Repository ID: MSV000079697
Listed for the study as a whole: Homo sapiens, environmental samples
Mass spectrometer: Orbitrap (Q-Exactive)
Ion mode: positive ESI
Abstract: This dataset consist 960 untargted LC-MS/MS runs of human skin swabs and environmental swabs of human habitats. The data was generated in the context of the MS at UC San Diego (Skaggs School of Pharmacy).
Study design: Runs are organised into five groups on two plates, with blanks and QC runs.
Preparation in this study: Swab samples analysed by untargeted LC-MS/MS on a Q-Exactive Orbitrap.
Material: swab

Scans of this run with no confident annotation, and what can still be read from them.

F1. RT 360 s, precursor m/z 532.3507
85.1017(18%) C6H13+;
89.0601(100%) C4H9O2+;
90.0633(4%);
97.1015(5%) C7H13+;
133.0858(58%);
177.1119(13%) C8H17O4+;
239.1485(25%) C10H23O6+;
285.2784(6%) C18H37O2+;
435.3674(77%) C24H51O6+ (loss of H3NO3S);
436.3707(25%)
Call: Tentatively CCCCCCCCCCCCCCOCCOCCOCCOCCOCCOS(=O)(=O)O or a related isomer (C24H50O9S, [M+NH4]+). Class: Organic sulfuric acids and derivatives.
Ranked candidates for C24H50O9S [M+NH4]+: CCCCCCCCCCCCCCOCCOCCOCCOCCOCCOS(=O)(=O)O, p=0.59; not listed, p=0.41

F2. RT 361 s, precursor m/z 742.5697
85.1017(35%) C6H13+;
87.0445(23%) C4H7O2+;
89.0602(97%) C4H9O2+;
97.1015(12%) C7H13+;
117.0912(22%) C6H13O2+;
133.0858(34%);
177.1120(16%) C8H17O4+;
301.2730(10%) C18H37O3+;
311.2938(100%) C20H39O2+;
312.2973(23%)
Call: Tentatively CCCCCCCCCCCCCCCCCC(=O)OCCOCCOCCOCCOCCOCCOCCOCCOCCOCCO or a related isomer (C38H76O12, [M+NH4]+).
Ranked candidates for C38H76O12 [M+NH4]+: CCCCCCCCCCCCCCCCCC(=O)OCCOCCOCCOCCOCCOCCOCCOCCOCCOCCO, p=0.57; not listed, p=0.43

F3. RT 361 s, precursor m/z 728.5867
85.1017(33%) C6H13+;
87.0445(7%) C4H7O2+;
89.0601(100%);
97.1015(7%) C7H13+;
99.1171(5%) C7H15+;
117.0911(11%) C6H13O2+;
131.1066(17%) C7H15O2+;
177.1118(11%);
257.2470(30%) C16H33O2+;
258.2504(6%)
Call: Tentatively CCCCCCCCCCCCOCC(C)OCC(C)OCC(C)OCC(C)OCC(C)OCC(C)OCCOCCOCCOCCO or a related isomer (C38H78O11, [M+NH4]+).

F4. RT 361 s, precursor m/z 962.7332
85.1017(44%) C6H13+;
87.0445(18%) C4H7O2+;
89.0601(100%) C4H9O2+;
97.1015(12%) C7H13+;
115.1119(21%) C7H15O+;
117.0911(50%) C6H13O2+;
133.0859(25%);
173.1534(32%) C10H21O2+;
177.1119(14%) C8H17O4+;
257.2470(14%) C16H33O2+
Call: Likely formula C49H100O16 ([M+NH4]+, ion C49H104NO16+).

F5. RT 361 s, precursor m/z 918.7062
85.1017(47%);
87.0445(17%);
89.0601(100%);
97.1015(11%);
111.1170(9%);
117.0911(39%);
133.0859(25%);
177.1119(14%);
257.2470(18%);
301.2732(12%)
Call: By mass alone: 117.0911 C6H13O2+, 111.1170 C8H15+, 97.1015 C7H13+, 89.0601 C4H9O2+, 87.0445 C4H7O2+, 85.1017 C6H13+. Possible markers: 89.0601 (polyethylene glycol unit). Formula: undetermined. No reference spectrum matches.

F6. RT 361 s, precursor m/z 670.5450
85.1017(42%) C6H13+;
87.0445(10%) C4H7O2+;
89.0602(100%);
97.1015(10%) C7H13+;
117.0911(16%) C6H13O2+;
131.1066(10%) C7H15O2+;
133.0858(12%);
177.1119(12%);
257.2471(12%) C16H33O2+;
285.2782(12%) C18H37O2+
Call: Tentatively CCCCCCCCCCCCCCOCC(C)OCC(C)OCC(C)OCCOCCOCCOCCOCCOCCO or a related isomer (C35H72O10, [M+NH4]+).

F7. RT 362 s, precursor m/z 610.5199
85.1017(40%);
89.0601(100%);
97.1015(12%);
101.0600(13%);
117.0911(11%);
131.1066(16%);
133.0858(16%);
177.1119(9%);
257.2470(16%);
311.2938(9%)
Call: By mass alone: 117.0911 C6H13O2+, 101.0600 C5H9O2+, 97.1015 C7H13+, 89.0601 C4H9O2+, 85.1017 C6H13+. Possible markers: 89.0601 (polyethylene glycol unit). Formula: undetermined. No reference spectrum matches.

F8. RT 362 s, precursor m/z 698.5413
85.1017(35%) C6H13+;
87.0445(23%) C4H7O2+;
89.0602(100%) C4H9O2+;
117.0912(12%) C6H13O2+;
131.1066(11%) C7H15O2+;
133.0859(20%);
177.1120(15%) C8H17O4+;
257.2471(19%) C16H33O2+;
311.2939(67%) C20H39O2+;
312.2972(16%)
Call: Likely formula C36H72O11 ([M+NH4]+, ion C36H76NO11+).
Ranked candidates for C36H72O11 [M+NH4]+: C=C(C)COCCOCCOCCOCCOCCOCCOCCOCCOCCOCCOCCCCCCCCCCCC (in silico), p=0.11; C=CCOCCOCCOCCOCCOCCOCCOC(C)COCCOCCOCCOCCCCCCCCCCCC (in silico), p=0.03; not listed, p=0.86

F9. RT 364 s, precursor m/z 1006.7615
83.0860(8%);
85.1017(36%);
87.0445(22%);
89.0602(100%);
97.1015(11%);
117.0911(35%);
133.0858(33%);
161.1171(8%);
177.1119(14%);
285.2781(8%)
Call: By mass alone: 117.0911 C6H13O2+, 97.1015 C7H13+, 89.0602 C4H9O2+, 87.0445 C4H7O2+, 85.1017 C6H13+, 83.0860 C6H11+. Possible markers: 89.0602 (polyethylene glycol unit). Formula: undetermined. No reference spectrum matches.

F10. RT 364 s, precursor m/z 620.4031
85.1016(17%) C6H13+;
89.0602(100%) C4H9O2+;
117.0911(7%) C6H13O2+;
133.0859(60%);
177.1119(21%) C8H17O4+;
285.2782(8%) C18H37O2+;
327.2007(13%);
523.4199(43%) C28H59O8+ (loss of H3NO3S);
524.4231(16%);
540.4464(15%)
Call: [M+NH4]+ of C28H58O11S; probably CCCCCCCCCCCCCCOCCOCCOCCOCCOCCOCCOCCOS(=O)(=O)O or a near isomer.
Ranked candidates for C28H58O11S [M+NH4]+: CCCCCCCCCCCCCCOCCOCCOCCOCCOCCOCCOCCOS(=O)(=O)O, p=0.71; not listed, p=0.29

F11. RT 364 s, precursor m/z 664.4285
85.1017(18%) C6H13+;
89.0602(100%) C4H9O2+;
117.0912(7%) C6H13O2+;
133.0859(52%);
177.1119(17%) C8H17O4+;
285.2782(7%) C18H37O2+;
567.4460(26%) C30H63O9+ (loss of H3NO3S);
568.4493(10%);
584.4725(16%);
585.4757(7%)
Call: Tentatively CCCCCCCCCCCCCCOCCOCCOCCOCCOCCOCCOCCOCCOS(=O)(=O)O or a related isomer (C30H62O12S, [M+NH4]+).
Ranked candidates for C30H62O12S [M+NH4]+: CCCCCCCCCCCCCCOCCOCCOCCOCCOCCOCCOCCOCCOS(=O)(=O)O, p=0.68; not listed, p=0.32

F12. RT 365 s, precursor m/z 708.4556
85.1016(25%) C6H13+;
87.0445(8%) C4H7O2+;
89.0601(100%) C4H9O2+;
117.0911(12%) C6H13O2+;
133.0858(57%);
177.1119(21%) C8H17O4+;
285.2784(9%) C18H37O2+;
611.4722(23%) C32H67O10+ (loss of H3NO3S);
612.4790(12%);
628.4986(21%)
Call: Likely formula C32H66O13S ([M+NH4]+, ion C32H70NO13S+).
Ranked candidates for C32H66O13S [M+NH4]+: CCCCCCCCCCCCCCOCCOCCOCCOCCOCCOCCOCCOCCOCCOS(=O)(=O)O, p=0.50; not listed, p=0.50

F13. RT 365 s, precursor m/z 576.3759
85.1017(19%) C6H13+;
89.0602(100%) C4H9O2+;
117.0910(6%) C6H13O2+;
133.0859(55%);
177.1120(17%) C8H17O4+;
283.1746(17%) C12H27O7+;
285.2780(9%) C18H37O2+;
479.3936(57%) C26H55O7+ (loss of H3NO3S);
480.3971(20%);
496.4199(8%)
Call: Tentatively CCCCCCCCCCCCCCOCCOCCOCCOCCOCCOCCOS(=O)(=O)O or a related isomer (C26H54O10S, [M+NH4]+). Class: Organic sulfuric acids and derivatives.
Ranked candidates for C26H54O10S [M+NH4]+: CCCCCCCCCCCCCCOCCOCCOCCOCCOCCOCCOS(=O)(=O)O, p=0.54; not listed, p=0.46

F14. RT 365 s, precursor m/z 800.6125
85.1017(50%) C6H13+;
87.0445(31%) C4H7O2+;
89.0601(100%) C4H9O2+;
97.1015(15%) C7H13+;
111.1171(10%) C8H15+;
117.0911(27%) C6H13O2+;
133.0859(27%);
177.1120(12%) C8H17O4+;
257.2470(9%) C16H33O2+;
800.6148(11%) C41H86NO13+ precursor
Call: Ion formula probably C41H86NO13+. This scan alone may not settle the call.
Ranked candidates for C41H82O13 [M+NH4]+: CCCCCCCCCCOCCOCCOCCOCCOCCOCCOCCOCCOCCOCCOCCOC(=O)CCCCCCCC, p=0.37; not listed, p=0.63

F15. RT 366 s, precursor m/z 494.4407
85.1017(44%) C6H13+;
87.0445(11%) C4H7O2+;
89.0602(100%);
97.1016(7%) C7H13+;
99.1172(6%) C7H15+;
117.0912(12%) C6H13O2+;
131.1067(21%) C7H15O2+;
285.2784(18%);
343.3203(11%);
477.4153(5%) C27H57O6+ (loss of NH3)
Call: Tentatively CCCCCCCCCCCCCCOCC(C)OCC(C)OCC(C)OCCOCCO or a related isomer (C27H56O6, [M+NH4]+).
Ranked candidates for C27H56O6 [M+NH4]+: CCCCCCCCCCCCCCOCC(C)OCC(C)OCC(C)OCCOCCO, p=0.25; CCCCCCCCCCCCCCOCCOCCOCC(C)OCCOCCOCC (in silico), p=0.04; not listed, p=0.71

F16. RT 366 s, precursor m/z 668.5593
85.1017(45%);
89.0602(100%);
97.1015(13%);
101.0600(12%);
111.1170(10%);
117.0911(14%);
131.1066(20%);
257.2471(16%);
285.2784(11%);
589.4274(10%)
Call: By mass alone: 131.1066 C7H15O2+, 117.0911 C6H13O2+, 111.1170 C8H15+, 101.0600 C5H9O2+, 97.1015 C7H13+, 89.0602 C4H9O2+, 85.1017 C6H13+. Possible markers: 89.0602 (polyethylene glycol unit). Formula candidates: C43H74NO4+, score 0.48. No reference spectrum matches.

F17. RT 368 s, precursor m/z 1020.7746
85.1017(31%) C6H13+;
87.0445(16%) C4H7O2+;
89.0602(71%) C4H9O2+;
97.1015(12%) C7H13+;
115.1119(59%) C7H15O+;
117.0911(68%) C6H13O2+;
133.0859(20%);
173.1535(100%) C10H21O2+;
175.1327(12%) C9H19O3+;
447.3459(13%) C28H47O4+
Call: Ion formula probably C52H110NO17+.
Ranked candidates for C52H106O17 [M+NH4]+: CCCCOCC(C)OCC(C)OCC(C)OCC(C)OCC(C)OCC(C)OCC(C)OCC(C)OCC(C)OCC(C)OCC(C)OCC(C)OCC(C)OCC(C)OCC(C)OCC(C)O, p=0.31; not listed, p=0.69

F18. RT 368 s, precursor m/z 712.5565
85.1017(71%) C6H13+;
87.0445(38%) C4H7O2+;
89.0602(100%);
97.1015(23%) C7H13+;
101.0600(14%) C5H9O2+;
111.1170(16%) C8H15+;
117.0911(25%) C6H13O2+;
133.0858(19%);
257.2469(13%) C16H33O2+;
301.2732(24%) C18H37O3+
Call: Likely formula C37H74O11 ([M+NH4]+, ion C37H78NO11+).

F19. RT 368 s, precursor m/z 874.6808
83.0861(10%) C6H11+;
85.1017(45%) C6H13+;
87.0445(17%) C4H7O2+;
89.0602(100%) C4H9O2+;
97.1015(15%) C7H13+;
111.1170(10%) C8H15+;
117.0911(38%) C6H13O2+;
133.0859(25%);
177.1119(15%) C8H17O4+;
285.2783(14%) C18H37O2+
Call: Likely formula C45H92O14 ([M+NH4]+, ion C45H96NO14+).

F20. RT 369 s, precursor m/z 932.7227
85.1017(44%) C6H13+;
87.0445(12%) C4H7O2+;
89.0602(100%) C4H9O2+;
97.1015(10%) C7H13+;
111.1170(8%) C8H15+;
117.0912(30%) C6H13O2+;
133.0859(17%);
177.1119(14%) C8H17O4+;
257.2471(22%) C16H33O2+;
301.2732(8%) C18H37O3+
Call: Ion formula probably C48H102NO15+.

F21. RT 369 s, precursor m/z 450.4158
83.0860(25%) C6H11+;
85.1017(100%) C6H13+;
87.0445(21%) C4H7O2+;
87.0809(48%) C5H11O+;
89.0601(51%);
97.1015(38%) C7H13+;
103.0757(62%) C5H11O2+;
111.1170(25%) C8H15+;
133.0858(23%);
299.2939(53%)
Call: Likely formula C25H52O5 ([M+NH4]+, ion C25H56NO5+).

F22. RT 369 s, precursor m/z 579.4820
83.0860(21%) C6H11+;
85.1017(100%) C6H13+;
87.0809(27%) C5H11O+;
89.0601(61%);
97.1015(30%) C7H13+;
99.1172(14%) C7H15+;
103.0756(28%) C5H11O2+;
111.1170(22%) C8H15+;
117.0911(23%) C6H13O2+;
271.2628(16%) C17H35O2+
Call: Tentatively CCCCCCCCCCCCCCOCC(C)OCC(C)OCC(C)OCC(C)OCCOCCOCCO or a related isomer (C32H66O8, [M+H]+).
Ranked candidates for C32H66O8 [M+H]+: CCCCCCCCCCCCCCOCC(C)OCC(C)OCC(C)OCC(C)OCCOCCOCCO, p=0.38; CCCCCCCCCCCCCOCC(C)OCC(C)OCC(C)OCC(C)OCC(C)OCCOCCO, p=0.08; not listed, p=0.54

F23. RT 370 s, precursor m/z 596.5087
83.0860(23%) C6H11+;
85.1016(100%) C6H13+;
87.0809(31%) C5H11O+;
89.0601(51%);
97.1015(39%) C7H13+;
103.0756(28%) C5H11O2+;
111.1170(27%) C8H15+;
117.0911(29%) C6H13O2+;
271.2626(42%) C17H35O2+;
329.3043(49%)
Call: Tentatively CCCCCCCCCCCCCCCOCC(C)OCC(C)OCC(C)OCCOCCOCCOCCO or a related isomer (C32H66O8, [M+NH4]+). Class: Organooxygen compounds.

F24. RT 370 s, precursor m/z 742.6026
83.0860(17%) C6H11+;
85.1017(93%) C6H13+;
89.0601(100%);
97.1015(32%) C7H13+;
99.1171(17%) C7H15+;
111.1170(24%) C8H15+;
117.0911(46%) C6H13O2+;
133.0859(20%);
175.1327(24%) C9H19O3+;
301.2731(38%) C18H37O3+
Call: Likely formula C39H80O11 ([M+NH4]+, ion C39H84NO11+). Class: Organooxygen compounds.

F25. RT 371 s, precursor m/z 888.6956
85.1017(60%) C6H13+;
87.0445(15%) C4H7O2+;
89.0601(100%) C4H9O2+;
97.1015(16%) C7H13+;
111.1170(13%) C8H15+;
117.0911(40%) C6H13O2+;
133.0859(23%);
175.1327(12%) C9H19O3+;
257.2469(15%) C16H33O2+;
301.2732(24%) C18H37O3+
Call: Likely formula C46H94O14 ([M+NH4]+, ion C46H98NO14+).

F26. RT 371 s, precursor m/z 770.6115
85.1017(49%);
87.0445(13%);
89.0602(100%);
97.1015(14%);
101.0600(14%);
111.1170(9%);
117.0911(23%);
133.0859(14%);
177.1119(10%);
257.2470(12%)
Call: By mass alone: 117.0911 C6H13O2+, 111.1170 C8H15+, 101.0600 C5H9O2+, 97.1015 C7H13+, 89.0602 C4H9O2+, 87.0445 C4H7O2+, 85.1017 C6H13+. Possible markers: 89.0602 (polyethylene glycol unit). Formula: undetermined. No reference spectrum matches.

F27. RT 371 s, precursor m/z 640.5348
85.1016(31%) C6H13+;
87.0444(8%) C4H7O2+;
89.0601(100%);
97.1015(7%) C7H13+;
117.0911(9%) C6H13O2+;
131.1066(21%) C7H15O2+;
177.1117(8%);
257.2470(8%) C16H33O2+;
285.2782(18%) C18H37O2+;
315.2888(7%) C19H39O3+
Call: Likely formula C34H70O9 ([M+NH4]+, ion C34H74NO9+).
Ranked candidates for C34H70O9 [M+NH4]+: CCCCCCCCCCCCOCC(C)OCC(C)OCC(C)OCC(C)OCC(C)OCC(C)OCCOCCO, p=0.10; not listed, p=0.90

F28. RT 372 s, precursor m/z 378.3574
85.1017(14%) C6H13+;
89.0602(100%);
90.0635(5%);
97.1016(3%);
107.0706(7%) C4H11O3+;
133.0859(27%);
151.0963(72%) C6H15O4+;
152.0997(5%);
361.3306(17%) C21H45O4+ (loss of NH3);
362.3342(5%)
Call: Tentatively 2-[2-(2-pentadecoxyethoxy)ethoxy]ethanol, CCCCCCCCCCCCCCCOCCOCCOCCO or a related isomer (C21H44O4, [M+NH4]+). Class: Organooxygen compounds.
Ranked candidates for C21H44O4 [M+NH4]+: 2-[2-(2-pentadecoxyethoxy)ethoxy]ethanol, CCCCCCCCCCCCCCCOCCOCCOCCO, p=0.66; not listed, p=0.34

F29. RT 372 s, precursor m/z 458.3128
85.1017(14%) C6H13+;
89.0602(100%) C4H9O2+;
90.0634(5%);
107.0705(6%) C4H11O3+;
133.0859(34%);
151.0963(100%) C6H15O4+;
152.0997(7%);
299.2937(3%);
361.3307(64%) C21H45O4+ (loss of H3NO3S);
362.3341(19%)
Call: [M+NH4]+ of C21H44O7S; probably 2-[2-(2-pentadecoxyethoxy)ethoxy]ethyl hydrogen sulfate, CCCCCCCCCCCCCCCOCCOCCOCCOS(=O)(=O)O or a near isomer.
Ranked candidates for C21H44O7S [M+NH4]+: 2-[2-(2-pentadecoxyethoxy)ethoxy]ethyl hydrogen sulfate, CCCCCCCCCCCCCCCOCCOCCOCCOS(=O)(=O)O, p=0.71; not listed, p=0.29

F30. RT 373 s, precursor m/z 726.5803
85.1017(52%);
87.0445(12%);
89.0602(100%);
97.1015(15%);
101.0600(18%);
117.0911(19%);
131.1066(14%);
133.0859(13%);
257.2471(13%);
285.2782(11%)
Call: By mass alone: 117.0911 C6H13O2+, 101.0600 C5H9O2+, 97.1015 C7H13+, 89.0602 C4H9O2+, 87.0445 C4H7O2+, 85.1017 C6H13+. Possible markers: 89.0602 (polyethylene glycol unit). Formula: undetermined. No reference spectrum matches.

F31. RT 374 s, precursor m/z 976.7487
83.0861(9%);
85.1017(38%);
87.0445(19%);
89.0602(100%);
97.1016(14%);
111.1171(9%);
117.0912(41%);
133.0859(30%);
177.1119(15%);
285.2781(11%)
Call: By mass alone: 117.0912 C6H13O2+, 111.1171 C8H15+, 97.1016 C7H13+, 89.0602 C4H9O2+, 87.0445 C4H7O2+, 85.1017 C6H13+, 83.0861 C6H11+. Possible markers: 89.0602 (polyethylene glycol unit). Formula: undetermined. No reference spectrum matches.

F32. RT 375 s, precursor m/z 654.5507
83.0860(30%) C6H11+;
85.1017(100%) C6H13+;
89.0602(73%);
97.1015(42%) C7H13+;
111.1170(30%) C8H15+;
117.0911(38%) C6H13O2+;
175.1327(25%) C9H19O3+;
241.2522(21%) C16H33O+;
271.2629(18%) C17H35O2+;
329.3044(59%) C20H41O3+
Call: Likely formula C35H72O9 ([M+NH4]+, ion C35H76NO9+).
Ranked candidates for C35H72O9 [M+NH4]+: CCCCCCCCCCCCCCOCCOCCOCCOC(C)COC(C)COC(C)COC(C)COC(C)CO (in silico), p=0.12; not listed, p=0.88

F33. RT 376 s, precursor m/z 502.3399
85.1017(16%) C6H13+;
89.0602(100%) C4H9O2+;
90.0634(5%);
107.0705(7%) C4H11O3+;
133.0859(47%);
151.0963(7%) C6H15O4+;
177.1119(13%) C8H17O4+;
195.1225(50%) C8H19O5+;
405.3570(81%) C23H49O5+ (loss of H3NO3S);
406.3602(27%)
Call: Tentatively CCCCCCCCCCCCCCCOCCOCCOCCOCCOS(=O)(=O)O or a related isomer (C23H48O8S, [M+NH4]+).
Ranked candidates for C23H48O8S [M+NH4]+: CCCCCCCCCCCCCCCOCCOCCOCCOCCOS(=O)(=O)O, p=0.65; not listed, p=0.35

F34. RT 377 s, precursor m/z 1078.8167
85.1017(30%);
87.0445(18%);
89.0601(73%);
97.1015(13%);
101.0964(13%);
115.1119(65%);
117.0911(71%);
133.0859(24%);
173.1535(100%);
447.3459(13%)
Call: By mass alone: 117.0911 C6H13O2+, 115.1119 C7H15O+, 101.0964 C6H13O+, 97.1015 C7H13+, 89.0601 C4H9O2+, 87.0445 C4H7O2+, 85.1017 C6H13+. Possible markers: 89.0601 (polyethylene glycol unit). Formula: undetermined. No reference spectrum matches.
